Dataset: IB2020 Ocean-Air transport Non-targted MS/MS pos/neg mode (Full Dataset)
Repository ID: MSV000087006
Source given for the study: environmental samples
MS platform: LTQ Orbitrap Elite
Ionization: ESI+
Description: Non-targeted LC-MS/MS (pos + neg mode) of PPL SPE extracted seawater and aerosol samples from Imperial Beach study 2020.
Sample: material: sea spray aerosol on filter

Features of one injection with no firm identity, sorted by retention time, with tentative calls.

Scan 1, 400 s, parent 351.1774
strong (>30%): 351.1756 [C17H28NaO6+ precursor]
weak (<5%): 101.0589 [C5H9O2+] 123.0796 [C8H11O+] 193.0835 [C9H14NaO3+] 207.0978 [C10H16NaO3+] 207.1358 223.0933 [C10H16NaO4+] 237.1096 [C11H18NaO4+] 247.1302 [C13H20NaO3+] 249.1083 [C12H18NaO4+] 263.1249 [C13H20NaO4+] 277.1405 [C14H22NaO4+] 291.1205 [C14H20NaO5+] 291.1554 [C15H24NaO4+] 293.1722 305.1733 307.1500 [C15H24NaO5+] 307.1854 [C16H28NaO4+] 319.1137 319.1504 [C16H24NaO5+] 333.1670 [C17H26NaO5+] 333.2032
ID: Best ion formula, uncertain: C17H28NaO6+. This scan alone may not settle the call. (p = 0.79)

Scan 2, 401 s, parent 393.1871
strong (>30%): 393.1882 [C19H30NaO7+ precursor]
weak (<5%): 193.0829 [C9H14NaO3+] 207.0998 [C12H15O3+] 209.0777 [C9H14NaO4+] 221.0790 [C12H13O4+] 223.0928 [C10H16NaO4+] 225.0736 247.1315 [C15H19O3+] 251.0900 [C13H15O5+] 275.1628 [C17H23O3+] 279.1183 [C13H20NaO5+] 289.1416 [C17H21O4+] 289.1793 [C18H25O3+] 319.1533 [C18H23O5+] 333.1309 [C16H22NaO6+] 333.1681 [C19H25O5+] 335.1838 [C19H27O5+] 347.1833 349.1972 [C18H30NaO5+] 361.1576 375.1771 [C19H28NaO6+] 375.2147
ID: Best ion formula, uncertain: C19H30NaO7+. (p = 0.56)

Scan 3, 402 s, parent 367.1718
strong (>30%): 367.1708 [C17H28NaO7+ precursor]
medium (5-30%): 263.1244 [C13H20NaO4+] 307.1505 [C15H24NaO5+]
weak (<5%): 123.0412 [C5H8NaO2+] 167.0674 [C7H12NaO3+] 181.0831 [C8H14NaO3+] 193.0844 [C11H13O3+] 195.0993 209.0775 [C9H14NaO4+] 221.1138 [C11H18NaO3+] 223.0930 [C10H16NaO4+] 235.1303 [C12H20NaO3+] 237.1087 [C11H18NaO4+] 239.0878 [C10H16NaO5+] 249.1455 [C13H22NaO3+] 253.1399 [C12H22NaO4+] 267.1197 [C12H20NaO5+] 293.1332 307.1871 331.1509 335.1454 [C16H24NaO6+] 349.1620 [C17H26NaO6+]
ID: Best ion formula, uncertain: C17H28NaO7+. This spectrum alone may not be enough to confirm it. (p = 0.64)

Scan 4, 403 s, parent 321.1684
strong (>30%): 321.1673 [C16H26NaO5+ precursor]
weak (<5%): 123.0804 [C8H11O+] 135.0803 [C9H11O+] 151.0750 [C9H11O2+] 165.0906 [C10H13O2+] 201.0917 205.1215 [C13H17O2+] 207.0991 [C10H16NaO3+] 219.1006 [C13H15O3+] 233.1528 [C15H21O2+] 247.1325 [C15H19O3+] 261.1108 261.1466 [C16H21O3+] 275.1274 275.1637 277.1781 285.1495 289.1066 289.1403 [C15H22NaO4+] 303.1223 303.1585 303.1956
ID: Ion C16H26NaO5+, likely [M+Na]+ of C16H26O5; structure open. (p = 0.71).
Structure candidates for C16H26O5 [M+Na]+, most likely first: Artemether, COC1OC2OC3(C)CCC4C(C)CCC(C1C)C24OO3 (0.08); COC1OC2OC3(C)OC24C(CC3O)C(C)CCC4C1C (0.06); not listed (0.86)

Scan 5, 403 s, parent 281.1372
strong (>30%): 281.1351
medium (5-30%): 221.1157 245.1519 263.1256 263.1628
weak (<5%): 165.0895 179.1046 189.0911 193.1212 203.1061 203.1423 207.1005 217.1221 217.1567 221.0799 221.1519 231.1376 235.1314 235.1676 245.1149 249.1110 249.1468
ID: Losses from the precursor: H2O to 263.1256, CH4O to 249.1110, CH2O2 to 235.1314, C2H4O2 to 221.1157. No formula scored well. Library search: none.

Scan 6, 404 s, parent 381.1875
strong (>30%): 381.1875 [C18H30NaO7+ precursor]
medium (5-30%): 277.1410 345.1650
weak (<5%): 151.0744 [C9H11O2+] 181.0851 [C10H13O3+] 193.0839 195.0622 [C8H12NaO4+] 209.0780 [C9H14NaO4+] 211.0576 [C8H12NaO5+] 223.0934 [C10H16NaO4+] 225.0718 [C9H14NaO5+] 237.1086 [C11H18NaO4+] 253.1044 [C11H18NaO5+] 263.1253 267.0824 [C11H16NaO6+] 279.1194 [C13H20NaO5+] 321.1316 321.1672 349.1241 349.1616 [C17H26NaO6+] 363.1774 [C18H28NaO6+] 363.2162
ID: Best ion formula, uncertain: C18H30NaO7+. (p = 0.83)

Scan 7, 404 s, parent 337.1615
strong (>30%): 337.1624 [C16H26NaO6+ precursor]
weak (<5%): 151.0748 [C9H11O2+] 179.0683 181.0477 181.0845 [C10H13O3+] 193.0848 [C11H13O3+] 195.0618 [C8H12NaO4+] 205.1222 [C13H17O2+] 209.0794 [C11H13O4+] 219.1370 [C14H19O2+] 221.1163 [C13H17O3+] 223.0940 [C10H16NaO4+] 237.1104 [C13H17O4+] 245.1174 [C15H17O3+] 263.1245 [C13H20NaO4+] 277.1405 [C14H22NaO4+] 291.1581 293.1733 301.1804 305.1382 319.1535 319.1902
ID: Best ion formula, uncertain: C16H26NaO6+. This scan alone may not settle the call. (p = 0.76)

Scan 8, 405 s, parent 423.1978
strong (>30%): 423.1982 [C20H32NaO8+ precursor]
medium (5-30%): 251.1259 [C14H19O4+] 309.1670 319.1508 [C16H24NaO5+] 363.1763 [C18H28NaO6+] 391.1712 [C19H28NaO7+]
weak (<5%): 193.0838 195.0620 [C8H12NaO4+] 207.0997 [C12H15O3+] 209.0786 [C9H14NaO4+] 223.0941 [C10H16NaO4+] 237.1089 [C11H18NaO4+] 249.1090 [C12H18NaO4+] 251.0891 253.1036 [C11H18NaO5+] 267.1199 [C12H20NaO5+] 303.1570 [C18H23O4+] 305.1717 [C16H26NaO4+] 319.1859 [C17H28NaO4+] 363.1396 [C17H24NaO7+] 379.2077 [C19H32NaO6+] 405.1850 [C20H30NaO7+]
ID: Ion C20H32NaO8+, likely [M+Na]+ of C20H32O8; structure open. (p = 0.82)

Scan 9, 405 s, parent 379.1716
strong (>30%): 379.1695 [C18H28NaO7+ precursor]
medium (5-30%): 265.0810 319.1494 [C16H24NaO5+]
weak (<5%): 115.0743 [C6H11O2+] 181.0843 [C10H13O3+] 193.0838 195.0615 [C8H12NaO4+] 205.0831 [C10H14NaO3+] 207.0981 [C10H16NaO3+] 209.0777 [C9H14NaO4+] 223.0933 [C10H16NaO4+] 251.0873 [C11H16NaO5+] 275.1607 [C15H24NaO3+] 279.1172 291.1574 [C17H23O4+] 321.1658 [C16H26NaO5+] 333.2032 335.1815 [C17H28NaO5+] 343.1879 347.1447 [C17H24NaO6+] 361.1598 [C18H26NaO6+] 361.1969
ID: Best ion formula, uncertain: C18H28NaO7+. (p = 0.59)

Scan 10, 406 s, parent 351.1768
strong (>30%): 351.1773 [C17H28NaO6+ precursor]
medium (5-30%): 291.1565 [C15H24NaO4+]
weak (<5%): 151.0746 [C9H11O2+] 163.0740 [C10H11O2+] 177.0901 [C11H13O2+] 179.0674 [C8H12NaO3+] 179.1039 [C9H16NaO2+] 193.0829 [C9H14NaO3+] 195.0996 207.0996 221.1148 [C11H18NaO3+] 223.0936 [C10H16NaO4+] 237.1100 [C13H17O4+] 247.1313 [C15H19O3+] 277.1407 [C14H22NaO4+] 291.1216 293.1728 [C17H25O4+] 305.1728 307.1883 319.1521 333.1679 333.2042
ID: Best ion formula, uncertain: C17H28NaO6+. This scan alone may not settle the call. (p = 0.81)

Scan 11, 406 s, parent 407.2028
strong (>30%): 407.2019 [C20H32NaO7+ precursor]
medium (5-30%): 347.1818 [C18H28NaO5+]
weak (<5%): 179.0674 [C8H12NaO3+] 193.0837 209.0783 [C9H14NaO4+] 219.0988 [C11H16NaO3+] 221.0778 [C10H14NaO4+] 223.0932 [C10H16NaO4+] 235.0932 [C11H16NaO4+] 237.1099 249.1095 [C12H18NaO4+] 251.1257 [C14H19O4+] 291.1552 [C15H24NaO4+] 293.1355 [C14H22NaO5+] 303.1566 345.2014 [C19H30NaO4+] 347.1456 [C17H24NaO6+] 363.1755 [C18H28NaO6+] 363.2136 [C19H32NaO5+] 375.1394 375.1765 [C19H28NaO6+] 389.1927 [C20H30NaO6+]
ID: Best ion formula, uncertain: C20H32NaO7+. This scan alone may not settle the call. (p = 0.86)

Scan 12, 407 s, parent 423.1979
strong (>30%): 423.1974 [C20H32NaO8+ precursor]
medium (5-30%): 207.0999 [C12H15O3+] 209.0770 [C9H14NaO4+] 239.0870 [C10H16NaO5+] 251.1244 [C12H20NaO4+] 309.1644 [C15H26NaO5+] 319.1499 [C16H24NaO5+] 363.1754 [C18H28NaO6+] 391.1713 [C19H28NaO7+]
weak (<5%): 179.0674 [C8H12NaO3+] 193.0833 [C9H14NaO3+] 195.0611 [C8H12NaO4+] 221.0773 [C10H14NaO4+] 223.0934 [C10H16NaO4+] 225.0735 235.0935 [C11H16NaO4+] 237.1089 [C11H18NaO4+] 249.1069 251.0876 [C11H16NaO5+] 291.1533 305.1707 [C16H26NaO4+] 379.1696 [C18H28NaO7+]
ID: Ion C20H32NaO8+, likely [M+Na]+ of C20H32O8; structure open. (p = 0.85)

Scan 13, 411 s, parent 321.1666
strong (>30%): 321.1663 [C16H26NaO5+ precursor]
weak (<5%): 123.0799 [C8H11O+] 177.0899 [C11H13O2+] 191.1058 [C12H15O2+] 193.0840 205.1206 [C13H17O2+] 207.0998 [C12H15O3+] 243.1014 243.1365 [C16H19O2+] 247.1311 [C15H19O3+] 257.1537 261.1100 261.1477 [C16H21O3+] 263.1619 275.1614 [C15H24NaO3+] 277.1768 [C15H26NaO3+] 285.1479 285.1836 289.1061 289.1414 303.1580 303.1943
ID: Ion C16H26NaO5+, likely [M+Na]+ of C16H26O5; structure open. (p = 0.71).
Structure candidates for C16H26O5 [M+Na]+, most likely first: Artemether, COC1OC2OC3(C)CCC4C(C)CCC(C1C)C24OO3 (0.08); COC1OC2OC3(C)OC24C(CC3O)C(C)CCC4C1C (0.06); not listed (0.86)

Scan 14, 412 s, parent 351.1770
strong (>30%): 351.1779 [C17H28NaO6+ precursor]
weak (<5%): 165.0906 [C10H13O2+] 179.0680 [C8H12NaO3+] 179.1066 [C11H15O2+] 181.0846 [C10H13O3+] 193.0832 [C9H14NaO3+] 195.0635 [C10H11O4+] 207.0999 [C12H15O3+] 209.0775 [C9H14NaO4+] 223.0923 [C10H16NaO4+] 237.1105 [C13H17O4+] 247.1302 [C13H20NaO3+] 263.1261 [C15H19O4+] 291.1217 291.1575 [C17H23O4+] 305.1724 [C16H26NaO4+] 307.1514 315.1592 319.1164 319.1523 333.1684 333.2050
ID: Best ion formula, uncertain: C17H28NaO6+. This scan alone may not settle the call. (p = 0.81)

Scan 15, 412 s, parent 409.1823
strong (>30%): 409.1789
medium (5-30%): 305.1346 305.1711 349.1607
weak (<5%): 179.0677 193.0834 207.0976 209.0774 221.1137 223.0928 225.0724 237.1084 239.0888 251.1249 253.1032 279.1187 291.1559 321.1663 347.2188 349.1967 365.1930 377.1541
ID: Losses from the precursor: CO2 to 365.1930, C2H4O2 to 349.1607. Ranked ion formulas (unconfirmed): C19H30NaO8+ (96% of fragment height). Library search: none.
